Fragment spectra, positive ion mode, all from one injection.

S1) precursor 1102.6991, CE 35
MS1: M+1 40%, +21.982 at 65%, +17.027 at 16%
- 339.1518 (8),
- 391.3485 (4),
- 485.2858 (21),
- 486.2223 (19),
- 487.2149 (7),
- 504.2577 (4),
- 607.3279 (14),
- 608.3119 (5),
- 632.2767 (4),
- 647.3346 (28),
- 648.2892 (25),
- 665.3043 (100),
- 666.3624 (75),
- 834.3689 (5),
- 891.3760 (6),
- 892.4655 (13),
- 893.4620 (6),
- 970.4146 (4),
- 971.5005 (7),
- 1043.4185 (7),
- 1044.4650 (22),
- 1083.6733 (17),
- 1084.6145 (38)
[M+H]+ of C60H92N8O11; a weak lead is Aureobasidin A, CCC(C)C1NC(=O)C2CCCN2C(=O)C(Cc2ccccc2)N(C)C(=O)C(Cc2ccccc2)NC(=O)C(C(C)C)N(C)C(=O)C(C(C)CC)OC(=O)C(C(C)(C)O)N(C)C(=O)C(CC(C)C)NC(=O)C(C(C)C)N(C)C1=O or something close to it. The selected precursor is its M+1 isotope peak. (p = 0.52). Eluted at 34 s.

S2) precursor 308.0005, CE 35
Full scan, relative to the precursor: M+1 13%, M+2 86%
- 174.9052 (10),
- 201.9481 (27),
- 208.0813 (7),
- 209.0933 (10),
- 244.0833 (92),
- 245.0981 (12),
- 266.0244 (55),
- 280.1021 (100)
Likely inorganic or metal-containing ion. This scan alone may not settle the call. (p = 0.78). Eluted at 35 s.

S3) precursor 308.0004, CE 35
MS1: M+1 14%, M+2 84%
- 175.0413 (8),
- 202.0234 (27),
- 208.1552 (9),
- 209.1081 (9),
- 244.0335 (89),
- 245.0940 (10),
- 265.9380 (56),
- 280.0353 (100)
Likely inorganic or metal-containing ion. This scan alone may not settle the call. (p = 0.78). Eluted at 37 s.

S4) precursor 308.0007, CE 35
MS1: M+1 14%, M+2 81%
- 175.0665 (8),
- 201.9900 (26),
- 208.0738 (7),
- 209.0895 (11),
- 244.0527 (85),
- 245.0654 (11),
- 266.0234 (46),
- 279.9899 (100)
Likely inorganic or metal-containing ion. This scan alone may not settle the call. (p = 0.78). Eluted at 43 s.

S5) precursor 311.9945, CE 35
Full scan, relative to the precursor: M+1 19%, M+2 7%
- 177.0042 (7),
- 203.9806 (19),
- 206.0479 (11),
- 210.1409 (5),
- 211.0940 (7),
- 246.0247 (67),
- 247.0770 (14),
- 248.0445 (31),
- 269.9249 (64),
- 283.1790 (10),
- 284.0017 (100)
Likely inorganic or metal-containing ion. This scan alone may not settle the call. (p = 0.78). Eluted at 38 s.

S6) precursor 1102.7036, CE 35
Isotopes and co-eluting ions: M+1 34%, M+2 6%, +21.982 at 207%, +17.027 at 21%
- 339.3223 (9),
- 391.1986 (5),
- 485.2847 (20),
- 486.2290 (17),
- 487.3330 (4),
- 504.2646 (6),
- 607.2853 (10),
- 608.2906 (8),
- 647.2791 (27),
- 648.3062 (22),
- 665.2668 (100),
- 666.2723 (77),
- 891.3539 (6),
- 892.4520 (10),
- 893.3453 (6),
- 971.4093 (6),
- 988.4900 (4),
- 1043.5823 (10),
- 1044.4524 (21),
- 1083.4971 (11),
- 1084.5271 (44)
[M+H]+ of C60H92N8O11; a weak lead is Aureobasidin A, CCC(C)C1NC(=O)C2CCCN2C(=O)C(Cc2ccccc2)N(C)C(=O)C(Cc2ccccc2)NC(=O)C(C(C)C)N(C)C(=O)C(C(C)CC)OC(=O)C(C(C)(C)O)N(C)C(=O)C(CC(C)C)NC(=O)C(C(C)C)N(C)C1=O or something close to it. The selected precursor is its M+1 isotope peak. (p = 0.52). Eluted at 36 s.

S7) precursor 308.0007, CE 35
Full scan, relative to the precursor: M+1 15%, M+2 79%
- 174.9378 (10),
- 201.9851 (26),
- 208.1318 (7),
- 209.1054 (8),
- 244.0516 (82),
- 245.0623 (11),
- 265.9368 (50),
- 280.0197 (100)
Likely inorganic or metal-containing ion. This scan alone may not settle the call. (p = 0.78). Eluted at 41 s.

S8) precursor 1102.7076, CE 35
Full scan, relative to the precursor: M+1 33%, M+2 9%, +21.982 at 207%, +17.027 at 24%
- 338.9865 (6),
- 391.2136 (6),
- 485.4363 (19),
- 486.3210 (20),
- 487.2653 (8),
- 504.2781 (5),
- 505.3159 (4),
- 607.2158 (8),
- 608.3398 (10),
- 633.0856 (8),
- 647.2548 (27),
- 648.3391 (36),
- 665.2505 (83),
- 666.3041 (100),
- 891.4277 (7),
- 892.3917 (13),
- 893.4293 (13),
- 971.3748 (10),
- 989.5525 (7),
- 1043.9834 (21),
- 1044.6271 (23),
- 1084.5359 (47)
[M+H]+ of C60H92N8O11; a weak lead is Aureobasidin A, CCC(C)C1NC(=O)C2CCCN2C(=O)C(Cc2ccccc2)N(C)C(=O)C(Cc2ccccc2)NC(=O)C(C(C)C)N(C)C(=O)C(C(C)CC)OC(=O)C(C(C)(C)O)N(C)C(=O)C(CC(C)C)NC(=O)C(C(C)C)N(C)C1=O or something close to it. The selected precursor is its M+1 isotope peak. (p = 0.52). Eluted at 44 s.

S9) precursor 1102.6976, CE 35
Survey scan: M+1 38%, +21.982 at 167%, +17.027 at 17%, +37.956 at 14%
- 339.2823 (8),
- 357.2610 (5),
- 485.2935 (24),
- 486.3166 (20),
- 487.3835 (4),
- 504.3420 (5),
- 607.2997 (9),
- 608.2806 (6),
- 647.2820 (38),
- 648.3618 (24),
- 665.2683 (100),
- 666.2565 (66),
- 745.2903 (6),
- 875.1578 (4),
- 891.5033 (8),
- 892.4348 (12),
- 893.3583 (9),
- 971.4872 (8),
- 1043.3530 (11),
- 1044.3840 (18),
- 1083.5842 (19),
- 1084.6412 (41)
[M+H]+ of C60H92N8O11; a weak lead is Aureobasidin A, CCC(C)C1NC(=O)C2CCCN2C(=O)C(Cc2ccccc2)N(C)C(=O)C(Cc2ccccc2)NC(=O)C(C(C)C)N(C)C(=O)C(C(C)CC)OC(=O)C(C(C)(C)O)N(C)C(=O)C(CC(C)C)NC(=O)C(C(C)C)N(C)C1=O or something close to it. The selected precursor is its M+1 isotope peak. (p = 0.52). Eluted at 39 s.

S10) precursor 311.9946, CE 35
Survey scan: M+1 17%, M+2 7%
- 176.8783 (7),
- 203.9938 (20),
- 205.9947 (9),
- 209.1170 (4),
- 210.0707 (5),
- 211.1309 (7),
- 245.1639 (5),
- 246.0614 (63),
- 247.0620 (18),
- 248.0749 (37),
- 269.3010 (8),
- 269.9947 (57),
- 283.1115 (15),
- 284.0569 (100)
Likely inorganic or metal-containing ion. This scan alone may not settle the call. (p = 0.78). Eluted at 44 s.

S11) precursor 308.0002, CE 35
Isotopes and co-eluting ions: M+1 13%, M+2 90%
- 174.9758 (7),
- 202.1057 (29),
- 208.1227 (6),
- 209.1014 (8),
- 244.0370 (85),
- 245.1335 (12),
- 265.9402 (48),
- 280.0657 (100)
Likely inorganic or metal-containing ion. This scan alone may not settle the call. (p = 0.78). Eluted at 39 s.

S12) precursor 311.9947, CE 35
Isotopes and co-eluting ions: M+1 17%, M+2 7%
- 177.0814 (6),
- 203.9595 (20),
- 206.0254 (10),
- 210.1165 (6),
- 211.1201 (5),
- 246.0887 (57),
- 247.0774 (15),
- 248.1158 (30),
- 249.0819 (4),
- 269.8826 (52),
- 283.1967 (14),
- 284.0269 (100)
Likely inorganic or metal-containing ion. This scan alone may not settle the call. (p = 0.78). Eluted at 41 s.

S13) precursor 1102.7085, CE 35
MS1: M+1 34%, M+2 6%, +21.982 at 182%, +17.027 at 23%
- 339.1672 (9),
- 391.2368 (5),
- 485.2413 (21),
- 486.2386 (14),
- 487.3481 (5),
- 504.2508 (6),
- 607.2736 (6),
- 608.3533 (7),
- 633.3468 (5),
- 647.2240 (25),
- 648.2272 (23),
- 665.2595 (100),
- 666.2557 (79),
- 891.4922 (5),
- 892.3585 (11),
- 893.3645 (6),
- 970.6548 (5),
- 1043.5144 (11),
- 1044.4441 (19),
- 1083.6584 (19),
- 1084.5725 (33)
[M+H]+ of C60H92N8O11; a weak lead is Aureobasidin A, CCC(C)C1NC(=O)C2CCCN2C(=O)C(Cc2ccccc2)N(C)C(=O)C(Cc2ccccc2)NC(=O)C(C(C)C)N(C)C(=O)C(C(C)CC)OC(=O)C(C(C)(C)O)N(C)C(=O)C(CC(C)C)NC(=O)C(C(C)C)N(C)C1=O or something close to it. The selected precursor is its M+1 isotope peak. (p = 0.51). Eluted at 42 s.

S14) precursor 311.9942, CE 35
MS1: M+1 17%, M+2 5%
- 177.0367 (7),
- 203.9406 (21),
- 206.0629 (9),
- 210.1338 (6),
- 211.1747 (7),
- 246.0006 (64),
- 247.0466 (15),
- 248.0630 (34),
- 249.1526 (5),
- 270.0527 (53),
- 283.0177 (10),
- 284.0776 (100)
Likely inorganic or metal-containing ion. This scan alone may not settle the call. (p = 0.78). Eluted at 40 s.

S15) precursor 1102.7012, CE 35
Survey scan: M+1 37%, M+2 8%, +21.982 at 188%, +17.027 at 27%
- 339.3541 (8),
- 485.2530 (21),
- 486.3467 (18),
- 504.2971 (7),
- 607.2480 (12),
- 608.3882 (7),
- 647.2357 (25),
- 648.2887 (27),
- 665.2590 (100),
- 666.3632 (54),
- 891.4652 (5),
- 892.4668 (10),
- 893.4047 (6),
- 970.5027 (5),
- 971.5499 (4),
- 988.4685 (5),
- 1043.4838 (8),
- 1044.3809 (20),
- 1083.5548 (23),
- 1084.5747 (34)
[M+H]+ of C60H92N8O11; a weak lead is Aureobasidin A, CCC(C)C1NC(=O)C2CCCN2C(=O)C(Cc2ccccc2)N(C)C(=O)C(Cc2ccccc2)NC(=O)C(C(C)C)N(C)C(=O)C(C(C)CC)OC(=O)C(C(C)(C)O)N(C)C(=O)C(CC(C)C)NC(=O)C(C(C)C)N(C)C1=O or something close to it. The selected precursor is its M+1 isotope peak. (p = 0.52). Eluted at 38 s.

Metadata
Source given for the study: Brassica oleracea var. capitata
Mass spectrometer: LTQ-FT (Thermo Fisher Scientific)
Sample: tissue: leaf; organism: Brassica oleracea var. capitata; cultivar: K7-705
Study: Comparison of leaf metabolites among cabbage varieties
